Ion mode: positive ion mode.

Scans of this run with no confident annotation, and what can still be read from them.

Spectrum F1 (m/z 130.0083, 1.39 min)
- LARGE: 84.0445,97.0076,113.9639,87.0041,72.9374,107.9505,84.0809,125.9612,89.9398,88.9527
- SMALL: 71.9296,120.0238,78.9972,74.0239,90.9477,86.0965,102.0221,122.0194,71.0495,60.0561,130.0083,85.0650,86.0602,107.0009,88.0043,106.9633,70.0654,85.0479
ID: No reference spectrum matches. No confident formula.

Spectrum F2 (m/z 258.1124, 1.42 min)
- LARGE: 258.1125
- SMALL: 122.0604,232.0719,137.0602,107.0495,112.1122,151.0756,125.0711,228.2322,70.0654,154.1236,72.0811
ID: Ion formula probably C15H16NO3+.
Possible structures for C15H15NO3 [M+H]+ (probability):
  N-[(4-hydroxy-3-methoxyphenyl)methyl]benzamide, COc1cc(CNC(=O)c2ccccc2)ccc1O: 18%
  2-(6-methoxy-2,4-dihydro-1,3-benzoxazin-3-yl)phenol, COc1ccc2c(c1)CN(c1ccccc1O)CO2: 6%
  2-methoxy-4-[(4-methoxyphenyl)iminomethyl]phenol, COc1ccc(N=Cc2ccc(O)c(OC)c2)cc1: 5%
  2-methoxy-6-[(4-methoxyphenyl)iminomethyl]phenol, COc1ccc(N=Cc2cccc(OC)c2O)cc1: 4%
  something else: 67%
Peak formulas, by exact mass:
  m/z 258.1125 C15H16NO3+ precursor
  m/z 151.0756 C9H11O2+
  m/z 137.0602 C8H9O2+
  m/z 122.0604 C7H8NO+
  m/z 107.0495 C7H7O+
  m/z 72.0811 C4H10N+
  m/z 70.0654 C4H8N+

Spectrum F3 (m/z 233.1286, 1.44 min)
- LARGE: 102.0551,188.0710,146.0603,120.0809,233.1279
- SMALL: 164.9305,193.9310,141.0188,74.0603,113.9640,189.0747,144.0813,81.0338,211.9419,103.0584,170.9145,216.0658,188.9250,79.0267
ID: Tentatively 2-(dimethylamino)-3-(1H-indol-3-yl)propanoic acid, CN(C)C(Cc1c[nH]c2ccccc12)C(=O)O (C13H16N2O2, [M+H]+). Class: Indoles and derivatives.
Possible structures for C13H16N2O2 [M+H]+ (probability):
  2-(dimethylamino)-3-(1H-indol-3-yl)propanoic acid, CN(C)C(Cc1c[nH]c2ccccc12)C(=O)O: 69%
  something else: 31%
Peak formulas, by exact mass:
  m/z 233.1279 C13H17N2O2+ precursor
  m/z 188.0710 C11H10NO2+
  m/z 146.0603 C9H8NO+
  m/z 144.0813 C10H10N+
  m/z 120.0809 C8H10N+
  m/z 102.0551 C4H8NO2+
  m/z 81.0338 C5H5O+
  m/z 74.0603 C3H8NO+

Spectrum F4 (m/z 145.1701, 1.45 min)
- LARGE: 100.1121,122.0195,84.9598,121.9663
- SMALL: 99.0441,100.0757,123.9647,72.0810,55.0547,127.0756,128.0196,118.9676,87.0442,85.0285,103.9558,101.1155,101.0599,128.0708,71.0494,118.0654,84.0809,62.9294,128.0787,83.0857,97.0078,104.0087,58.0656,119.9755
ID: Likely formula C8H20N2 ([M+H]+, ion C8H21N2+). Much of the strong signal is not assigned to this ion.

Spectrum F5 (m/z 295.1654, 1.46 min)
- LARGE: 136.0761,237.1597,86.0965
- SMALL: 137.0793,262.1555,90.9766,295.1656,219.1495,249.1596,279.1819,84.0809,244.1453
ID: Likely H-Tyr-Ile-OH, CCC(C)C(NC(=O)C(N)Cc1ccc(O)cc1)C(=O)O or a close isomer (C15H22N2O4, [M+H]+). Class: Carboxylic acids and derivatives.
Peak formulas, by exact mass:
  m/z 295.1656 C15H23N2O4+ precursor
  m/z 249.1596 C14H21N2O2+
  m/z 237.1597 C13H21N2O2+
  m/z 219.1495 C13H19N2O+
  m/z 136.0761 C8H10NO+
  m/z 86.0965 C5H12N+
  m/z 84.0809 C5H10N+

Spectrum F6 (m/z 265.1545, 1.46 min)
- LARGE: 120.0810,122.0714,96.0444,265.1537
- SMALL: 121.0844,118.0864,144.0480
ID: Likely Phenylalanylvaline, CC(C)C(NC(=O)C(N)Cc1ccccc1)C(=O)O or a close isomer (C14H20N2O3, [M+H]+).
Possible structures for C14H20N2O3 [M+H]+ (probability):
  Phenylalanylvaline, CC(C)C(NC(=O)C(N)Cc1ccccc1)C(=O)O: 86%
  something else: 14%
Peak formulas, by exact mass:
  m/z 265.1537 C14H21N2O3+ precursor
  m/z 120.0810 C8H10N+
  m/z 118.0864 C5H12NO2+
  m/z 96.0444 C5H6NO+

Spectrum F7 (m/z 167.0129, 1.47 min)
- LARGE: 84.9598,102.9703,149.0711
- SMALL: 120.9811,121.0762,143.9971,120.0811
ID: Likely inorganic or metal-containing ion.

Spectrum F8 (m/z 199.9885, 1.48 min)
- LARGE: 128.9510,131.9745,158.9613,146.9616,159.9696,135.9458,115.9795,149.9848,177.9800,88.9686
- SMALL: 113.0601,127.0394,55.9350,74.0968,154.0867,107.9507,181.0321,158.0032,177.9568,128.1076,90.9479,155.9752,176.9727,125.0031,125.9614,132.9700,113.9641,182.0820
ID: Likely inorganic or metal-containing ion.

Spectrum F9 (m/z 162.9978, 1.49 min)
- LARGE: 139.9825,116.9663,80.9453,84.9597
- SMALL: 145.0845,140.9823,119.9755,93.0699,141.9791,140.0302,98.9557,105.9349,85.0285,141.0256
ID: Likely inorganic or metal-containing ion.

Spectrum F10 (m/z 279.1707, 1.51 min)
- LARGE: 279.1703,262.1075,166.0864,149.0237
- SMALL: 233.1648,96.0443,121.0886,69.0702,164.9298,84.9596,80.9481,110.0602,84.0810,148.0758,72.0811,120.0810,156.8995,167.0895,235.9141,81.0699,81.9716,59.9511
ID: Likely formula C15H22N2O3 ([M+H]+, ion C15H23N2O3+). Class: Carboxylic acids and derivatives.
Peak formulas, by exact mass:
  m/z 279.1703 C15H23N2O3+ precursor
  m/z 233.1648 C14H21N2O+
  m/z 166.0864 C9H12NO2+
  m/z 149.0237 C8H5O3+
  m/z 148.0758 C9H10NO+
  m/z 121.0886 C8H11N+•
  m/z 120.0810 C8H10N+
  m/z 110.0602 C6H8NO+
  m/z 96.0443 C5H6NO+
  m/z 84.0810 C5H10N+
  m/z 81.0699 C6H9+
  m/z 72.0811 C4H10N+
  m/z 69.0702 C5H9+

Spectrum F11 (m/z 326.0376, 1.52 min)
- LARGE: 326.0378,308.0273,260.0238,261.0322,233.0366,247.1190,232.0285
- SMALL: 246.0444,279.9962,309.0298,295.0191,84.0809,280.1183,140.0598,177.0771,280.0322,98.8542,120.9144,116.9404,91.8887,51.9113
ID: [M+H]+ of C11H11N5O3S2, probably Urothion, CSc1c(C(O)CO)sc2nc3nc(N)[nH]c(=O)c3nc12. A better scan would help confirm this.
Possible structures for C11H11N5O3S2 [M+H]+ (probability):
  Urothion, CSc1c(C(O)CO)sc2nc3nc(N)[nH]c(=O)c3nc12: 72%
  something else: 28%
Peak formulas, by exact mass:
  m/z 326.0378 C11H12N5O3S2+ precursor
  m/z 308.0273 C11H10N5O2S2+
  m/z 280.0322 C10H10N5OS2+
  m/z 279.9962 C9H6N5O2S2+
  m/z 261.0322 C10H7N5O2S+•
  m/z 260.0238 C10H6N5O2S+
  m/z 246.0444 C10H8N5OS+
  m/z 233.0366 C9H7N5OS+•
  m/z 232.0285 C9H6N5OS+
  m/z 177.0771 C8H9N4O+

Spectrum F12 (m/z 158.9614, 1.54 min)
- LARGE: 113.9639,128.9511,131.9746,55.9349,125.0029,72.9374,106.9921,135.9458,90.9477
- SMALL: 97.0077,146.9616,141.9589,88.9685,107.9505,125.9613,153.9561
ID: Likely inorganic or metal-containing ion.

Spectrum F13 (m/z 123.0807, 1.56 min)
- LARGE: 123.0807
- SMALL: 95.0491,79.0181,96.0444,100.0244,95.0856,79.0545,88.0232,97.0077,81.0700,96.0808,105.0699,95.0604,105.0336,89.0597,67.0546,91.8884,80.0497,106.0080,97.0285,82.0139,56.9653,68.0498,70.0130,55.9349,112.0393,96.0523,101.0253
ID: Likely formula C8H10O ([M+H]+, ion C8H11O+).

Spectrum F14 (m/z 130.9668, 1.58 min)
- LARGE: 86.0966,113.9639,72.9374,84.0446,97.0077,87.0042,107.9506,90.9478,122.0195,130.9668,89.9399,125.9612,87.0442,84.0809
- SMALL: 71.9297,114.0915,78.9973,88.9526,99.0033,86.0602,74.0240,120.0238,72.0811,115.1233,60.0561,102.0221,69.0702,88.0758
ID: Probably not a sample metabolite as such: iron adduct ion, FeC2H5NO2+.

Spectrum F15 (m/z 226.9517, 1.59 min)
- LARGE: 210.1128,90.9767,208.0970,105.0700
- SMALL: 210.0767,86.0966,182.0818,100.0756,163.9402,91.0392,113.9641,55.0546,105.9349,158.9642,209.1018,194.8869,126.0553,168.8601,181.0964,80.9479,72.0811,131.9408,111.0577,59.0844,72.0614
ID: Likely inorganic or metal-containing ion. A better scan would help confirm this.

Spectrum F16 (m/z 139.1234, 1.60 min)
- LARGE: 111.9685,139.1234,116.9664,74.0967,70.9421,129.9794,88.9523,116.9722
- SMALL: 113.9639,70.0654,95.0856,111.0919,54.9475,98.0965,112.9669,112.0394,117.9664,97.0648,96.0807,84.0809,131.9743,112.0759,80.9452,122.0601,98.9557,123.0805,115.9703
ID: Ion formula probably C8H15N2+. The call may need more than this one scan. Much of the strong signal is not assigned to this ion.

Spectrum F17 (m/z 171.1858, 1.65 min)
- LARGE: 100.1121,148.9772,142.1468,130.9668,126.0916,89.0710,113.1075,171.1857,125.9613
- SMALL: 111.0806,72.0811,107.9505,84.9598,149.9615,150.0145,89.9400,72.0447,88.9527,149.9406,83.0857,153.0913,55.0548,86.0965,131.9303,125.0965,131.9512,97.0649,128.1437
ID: Likely formula C10H22N2 ([M+H]+, ion C10H23N2+). Much of the strong signal is not assigned to this ion.

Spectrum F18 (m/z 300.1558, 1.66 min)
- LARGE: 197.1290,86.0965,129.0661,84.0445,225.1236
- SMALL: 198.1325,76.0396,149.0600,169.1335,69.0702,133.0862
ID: Likely formula C13H21N3O5 ([M+H]+, ion C13H22N3O5+).
Peak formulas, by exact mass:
  m/z 225.1236 C11H17N2O3+
  m/z 197.1290 C10H17N2O2+
  m/z 169.1335 C9H17N2O+
  m/z 149.0600 C9H9O2+
  m/z 133.0862 C6H13O3+
  m/z 129.0661 C5H9N2O2+
  m/z 86.0965 C5H12N+
  m/z 84.0445 C4H6NO+
  m/z 76.0396 C2H6NO2+
  m/z 69.0702 C5H9+

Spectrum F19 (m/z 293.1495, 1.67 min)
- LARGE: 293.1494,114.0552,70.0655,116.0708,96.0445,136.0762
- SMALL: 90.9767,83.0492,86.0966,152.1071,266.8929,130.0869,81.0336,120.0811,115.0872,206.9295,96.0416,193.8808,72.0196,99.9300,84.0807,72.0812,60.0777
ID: Ion formula probably C15H21N2O4+.
Peak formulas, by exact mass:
  m/z 293.1494 C15H21N2O4+ precursor
  m/z 152.1071 C9H14NO+
  m/z 136.0762 C8H10NO+
  m/z 130.0869 C6H12NO2+
  m/z 120.0811 C8H10N+
  m/z 116.0708 C5H10NO2+
  m/z 115.0872 C5H11N2O+
  m/z 114.0552 C5H8NO2+
  m/z 96.0445 C5H6NO+
  m/z 86.0966 C5H12N+
  m/z 84.0807 C5H10N+
  m/z 83.0492 C5H7O+
  m/z 81.0336 C5H5O+
  m/z 72.0812 C4H10N+
  m/z 70.0655 C4H8N+
